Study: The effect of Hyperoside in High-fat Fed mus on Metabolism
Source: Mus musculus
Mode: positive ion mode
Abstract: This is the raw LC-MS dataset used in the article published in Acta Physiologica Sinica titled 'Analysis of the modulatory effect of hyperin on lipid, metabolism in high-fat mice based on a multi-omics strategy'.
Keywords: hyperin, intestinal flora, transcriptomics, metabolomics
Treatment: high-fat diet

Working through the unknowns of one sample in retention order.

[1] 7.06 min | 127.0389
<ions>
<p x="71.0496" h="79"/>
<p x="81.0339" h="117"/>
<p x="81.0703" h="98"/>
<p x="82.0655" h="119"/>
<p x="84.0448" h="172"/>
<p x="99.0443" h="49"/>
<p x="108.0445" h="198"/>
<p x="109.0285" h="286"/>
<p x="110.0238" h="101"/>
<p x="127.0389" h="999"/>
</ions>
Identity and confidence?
Neutral losses: H2O to 109.0285, CO to 99.0443, CH2O2 to 81.0339. Low-mass fragments fit 109.0285 C6H5O2+, 99.0443 C5H7O2+, 81.0339 C5H5O+. Formula: undetermined. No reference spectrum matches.

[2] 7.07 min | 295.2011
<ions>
<p x="84.0812" h="916" annotation="C5H10N+"/>
<p x="86.0970" h="98" annotation="C5H12N+"/>
<p x="128.0702" h="58" annotation="C6H10NO2+"/>
<p x="130.0862" h="604" annotation="C6H12NO2+"/>
<p x="134.0808" h="61" annotation="C5H12NO3+"/>
<p x="136.0615" h="187"/>
<p x="162.0408" h="92"/>
<p x="166.1224" h="999" annotation="C10H16NO+"/>
<p x="250.1799" h="89" annotation="C15H24NO2+ (CH3NO lost)"/>
<p x="295.2005" h="651" annotation="C16H27N2O3+ (precursor)"/>
</ions>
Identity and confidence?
Ion formula probably C16H27N2O3+.

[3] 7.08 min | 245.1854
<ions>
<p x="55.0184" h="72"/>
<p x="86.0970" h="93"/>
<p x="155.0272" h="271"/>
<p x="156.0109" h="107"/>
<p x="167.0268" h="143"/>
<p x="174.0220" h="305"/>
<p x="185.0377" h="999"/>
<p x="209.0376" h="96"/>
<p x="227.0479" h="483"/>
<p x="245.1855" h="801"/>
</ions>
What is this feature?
Ion formula probably C12H25N2O3+. Another ion of the same compound would help confirm this. Much of the strong signal is not assigned to this ion.

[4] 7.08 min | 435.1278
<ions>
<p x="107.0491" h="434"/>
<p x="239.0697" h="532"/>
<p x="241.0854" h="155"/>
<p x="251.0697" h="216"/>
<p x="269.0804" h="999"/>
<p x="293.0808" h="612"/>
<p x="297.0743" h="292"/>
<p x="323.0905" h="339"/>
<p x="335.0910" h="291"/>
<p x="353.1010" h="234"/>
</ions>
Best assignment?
Low-mass fragments fit 107.0491 C7H7O+. Formula: undetermined. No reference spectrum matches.

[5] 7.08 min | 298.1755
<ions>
<p x="70.0657" h="352" annotation="C4H8N+"/>
<p x="95.0605" h="63" annotation="C5H7N2+"/>
<p x="110.0715" h="173" annotation="C5H8N3+"/>
<p x="116.0705" h="69" annotation="C5H10NO2+"/>
<p x="151.0387" h="302" annotation="C8H7O3+"/>
<p x="167.0816" h="67" annotation="C8H11N2O2+"/>
<p x="237.1589" h="61" annotation="C13H21N2O2+ (CH3NO2 lost)"/>
<p x="252.1702" h="816" annotation="C13H22N3O2+ (CH2O2 lost)"/>
<p x="256.2632" h="61"/>
<p x="298.1756" h="999" annotation="C14H24N3O4+ (precursor)"/>
</ions>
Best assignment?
Ion C14H24N3O4+, likely [M+H]+ of C14H23N3O4; structure open. Class: Carboxylic acids and derivatives.

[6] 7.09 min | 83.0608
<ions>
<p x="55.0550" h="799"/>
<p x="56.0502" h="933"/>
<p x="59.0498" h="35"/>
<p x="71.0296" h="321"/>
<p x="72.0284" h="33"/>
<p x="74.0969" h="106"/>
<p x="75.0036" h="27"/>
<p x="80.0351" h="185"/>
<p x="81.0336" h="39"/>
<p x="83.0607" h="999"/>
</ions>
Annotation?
Neutral losses: HCN to 56.0502. Formula: undetermined. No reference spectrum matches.

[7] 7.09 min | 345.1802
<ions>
<p x="70.0657" h="32"/>
<p x="72.0813" h="300" annotation="C4H10N+"/>
<p x="86.0968" h="105" annotation="C5H12N+"/>
<p x="96.0448" h="32"/>
<p x="137.0594" h="217" annotation="C8H9O2+"/>
<p x="179.0701" h="161" annotation="C10H11O3+"/>
<p x="183.1131" h="29"/>
<p x="200.1391" h="137"/>
<p x="250.1433" h="999" annotation="C14H20NO3+ (C5H5NO lost)"/>
<p x="345.1801" h="334" annotation="C19H25N2O4+ (precursor)"/>
</ions>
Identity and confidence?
Ion formula probably C19H25N2O4+.

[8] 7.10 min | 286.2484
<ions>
<p x="70.0657" h="91" annotation="C4H8N+"/>
<p x="72.0813" h="83" annotation="C4H10N+"/>
<p x="86.0968" h="268" annotation="C5H12N+"/>
<p x="116.0708" h="343" annotation="C5H10NO2+"/>
<p x="128.1069" h="999" annotation="C7H14NO+"/>
<p x="142.1226" h="101" annotation="C8H16NO+"/>
<p x="143.1175" h="146" annotation="C7H15N2O+"/>
<p x="251.1759" h="74"/>
<p x="269.1866" h="68"/>
<p x="286.2485" h="833" annotation="C15H32N3O2+ (precursor)"/>
</ions>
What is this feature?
Ion C15H32N3O2+, likely [M+H]+ of C15H31N3O2; structure open.
Ranked candidates for C15H31N3O2 [M+H]+: CCCC(=O)NCCCCNCCCNC(=O)CCC (in silico), p=0.09; CC(C)C(=O)NCCCCNCCCNC(=O)C(C)C (in silico), p=0.06; not listed, p=0.85
